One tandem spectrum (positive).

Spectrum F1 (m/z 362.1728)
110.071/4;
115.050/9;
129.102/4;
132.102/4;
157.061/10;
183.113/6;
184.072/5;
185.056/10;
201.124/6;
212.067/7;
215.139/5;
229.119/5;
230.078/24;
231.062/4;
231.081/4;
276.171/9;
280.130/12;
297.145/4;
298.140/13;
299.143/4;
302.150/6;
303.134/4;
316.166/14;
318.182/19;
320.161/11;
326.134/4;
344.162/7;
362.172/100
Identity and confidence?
Neutral losses: H2O to 344.162. Fragments with one fitting formula: 157.061 C6H9N2O3+, 132.102 C6H14NO2+, 129.102 C6H13N2O+, 115.050 C4H7N2O2+, 110.071 C5H8N3+. No formula scored well. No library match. Eluted at 0.7 min.

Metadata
Species: Rhodococcus sp. OK302
Mass spectrometer: Q Exactive
Extract: methanol-water (1:1)
Strain: Rhodococcus sp. OK302
Material: culture supernatant
Method: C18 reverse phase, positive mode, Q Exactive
Medium: R2A
Data set: Populus trees 153 microbial isolates
